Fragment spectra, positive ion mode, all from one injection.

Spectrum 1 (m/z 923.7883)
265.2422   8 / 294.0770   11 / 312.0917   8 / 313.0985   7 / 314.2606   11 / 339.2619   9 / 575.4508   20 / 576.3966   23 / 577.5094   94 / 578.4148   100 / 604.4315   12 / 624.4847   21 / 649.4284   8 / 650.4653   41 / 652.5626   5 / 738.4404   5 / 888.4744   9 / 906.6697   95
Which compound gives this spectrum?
Tentative composition C59H104NO6+. The selected precursor is its M+1 isotope peak. RT 23.9 min.

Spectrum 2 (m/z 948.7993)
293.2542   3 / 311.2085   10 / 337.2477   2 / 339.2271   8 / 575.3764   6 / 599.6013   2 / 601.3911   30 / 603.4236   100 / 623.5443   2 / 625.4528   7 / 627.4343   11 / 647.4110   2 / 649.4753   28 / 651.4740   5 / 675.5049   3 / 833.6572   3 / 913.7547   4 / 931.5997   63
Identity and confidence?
Tentative composition C61H106NO6+. A better scan would help confirm this. Some main peaks are unassigned, so the spectrum may be mixed. RT 23.9 min.

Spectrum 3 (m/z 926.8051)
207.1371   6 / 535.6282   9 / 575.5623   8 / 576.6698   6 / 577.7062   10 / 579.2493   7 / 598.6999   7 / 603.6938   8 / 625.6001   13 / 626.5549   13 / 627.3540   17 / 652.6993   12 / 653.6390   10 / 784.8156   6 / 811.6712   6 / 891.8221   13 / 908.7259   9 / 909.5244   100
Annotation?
Tentative composition C59H106NO6+. The selected precursor is its M+2 isotope peak. RT 24.1 min.

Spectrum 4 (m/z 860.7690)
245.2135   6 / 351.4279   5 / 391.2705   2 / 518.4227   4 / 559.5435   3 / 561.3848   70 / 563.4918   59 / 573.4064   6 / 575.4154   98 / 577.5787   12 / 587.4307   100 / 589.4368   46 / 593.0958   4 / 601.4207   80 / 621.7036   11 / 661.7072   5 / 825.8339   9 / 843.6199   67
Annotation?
Tentative composition C54H102NO6+. A better scan would help confirm this. Some main peaks are unassigned, so the spectrum may be mixed. RT 24.2 min.

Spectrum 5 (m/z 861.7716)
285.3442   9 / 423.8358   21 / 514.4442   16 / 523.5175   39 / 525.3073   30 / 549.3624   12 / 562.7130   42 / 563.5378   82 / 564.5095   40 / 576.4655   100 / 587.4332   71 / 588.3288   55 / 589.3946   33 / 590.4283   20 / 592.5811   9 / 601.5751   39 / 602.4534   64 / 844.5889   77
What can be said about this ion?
Tentative composition C54H102NO6+. The selected precursor is its M+1 isotope peak. RT 24.2 min.

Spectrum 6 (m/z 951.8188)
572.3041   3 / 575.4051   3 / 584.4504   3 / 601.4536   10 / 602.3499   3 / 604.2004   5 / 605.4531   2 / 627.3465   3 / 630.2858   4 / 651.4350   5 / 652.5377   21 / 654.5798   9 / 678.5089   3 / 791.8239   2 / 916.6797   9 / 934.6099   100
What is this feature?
Tentative composition C61H108NO6+. The selected precursor is its M+1 isotope peak. RT 24.2 min.

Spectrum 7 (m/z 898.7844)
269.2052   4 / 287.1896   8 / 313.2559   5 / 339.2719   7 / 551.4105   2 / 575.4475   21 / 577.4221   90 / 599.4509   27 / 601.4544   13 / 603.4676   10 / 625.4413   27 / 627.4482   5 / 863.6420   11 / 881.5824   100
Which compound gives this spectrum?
Tentative composition C57H104NO6+. A better scan would help confirm this. Some main peaks are unassigned, so the spectrum may be mixed. RT 24.3 min.

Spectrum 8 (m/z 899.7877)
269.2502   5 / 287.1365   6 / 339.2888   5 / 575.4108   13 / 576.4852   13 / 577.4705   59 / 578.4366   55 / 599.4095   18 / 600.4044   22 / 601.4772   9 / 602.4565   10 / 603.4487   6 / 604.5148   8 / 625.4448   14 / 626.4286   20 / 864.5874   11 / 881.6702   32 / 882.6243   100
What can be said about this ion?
Tentative composition C57H104NO6+. The selected precursor is its M+1 isotope peak. RT 24.3 min.

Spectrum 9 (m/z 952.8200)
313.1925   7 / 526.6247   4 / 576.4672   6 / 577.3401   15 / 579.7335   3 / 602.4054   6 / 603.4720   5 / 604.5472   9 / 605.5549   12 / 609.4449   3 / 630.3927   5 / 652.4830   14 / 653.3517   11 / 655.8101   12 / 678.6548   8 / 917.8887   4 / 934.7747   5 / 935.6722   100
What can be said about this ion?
Tentative composition C61H108NO6+. The selected precursor is its M+2 isotope peak. RT 24.4 min.

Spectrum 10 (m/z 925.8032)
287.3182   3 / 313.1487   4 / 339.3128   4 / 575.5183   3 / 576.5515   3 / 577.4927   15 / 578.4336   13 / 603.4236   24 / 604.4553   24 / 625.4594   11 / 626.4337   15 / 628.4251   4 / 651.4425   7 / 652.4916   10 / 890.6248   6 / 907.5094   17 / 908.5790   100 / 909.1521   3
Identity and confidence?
Tentative composition C59H106NO6+. The selected precursor is its M+1 isotope peak. RT 24.5 min.

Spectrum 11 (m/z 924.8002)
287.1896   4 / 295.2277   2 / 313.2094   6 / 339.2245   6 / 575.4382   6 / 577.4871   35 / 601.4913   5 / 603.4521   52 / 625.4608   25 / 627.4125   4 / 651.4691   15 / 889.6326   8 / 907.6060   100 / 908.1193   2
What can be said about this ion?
Tentative composition C59H106NO6+. A better scan would help confirm this. Some main peaks are unassigned, so the spectrum may be mixed. RT 24.5 min.

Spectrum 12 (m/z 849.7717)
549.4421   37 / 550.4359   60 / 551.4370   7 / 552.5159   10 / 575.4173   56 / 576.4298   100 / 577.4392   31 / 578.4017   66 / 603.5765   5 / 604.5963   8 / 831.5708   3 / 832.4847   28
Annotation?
Tentative composition C53H102NO6+. The selected precursor is its M+1 isotope peak. RT 24.6 min.

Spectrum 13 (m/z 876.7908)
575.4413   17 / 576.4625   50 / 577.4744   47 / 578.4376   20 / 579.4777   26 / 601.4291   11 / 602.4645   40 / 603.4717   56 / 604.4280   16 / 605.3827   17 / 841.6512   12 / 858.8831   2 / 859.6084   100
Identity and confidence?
Tentative composition C55H104NO6+. The selected precursor is its M+2 isotope peak. RT 24.6 min.

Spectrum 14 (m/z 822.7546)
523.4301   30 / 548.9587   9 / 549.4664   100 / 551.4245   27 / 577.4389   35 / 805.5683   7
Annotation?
Tentative composition C51H100NO6+. Some main peaks are unassigned, so the spectrum may be mixed. RT 24.9 min.

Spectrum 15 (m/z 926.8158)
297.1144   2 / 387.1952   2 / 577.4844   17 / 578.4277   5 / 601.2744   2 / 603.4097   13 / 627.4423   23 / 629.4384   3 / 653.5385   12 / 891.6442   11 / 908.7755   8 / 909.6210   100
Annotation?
Tentative composition C59H108NO6+. Some main peaks are unassigned, so the spectrum may be mixed. RT 25.2 min.

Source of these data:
Organism: Mus musculus
Instrument: LTQ-FT Thermo Scientific
Material: hepatocyte lipid droplets
Treatment: fed high-fat diet
Genotype: wild type
Method: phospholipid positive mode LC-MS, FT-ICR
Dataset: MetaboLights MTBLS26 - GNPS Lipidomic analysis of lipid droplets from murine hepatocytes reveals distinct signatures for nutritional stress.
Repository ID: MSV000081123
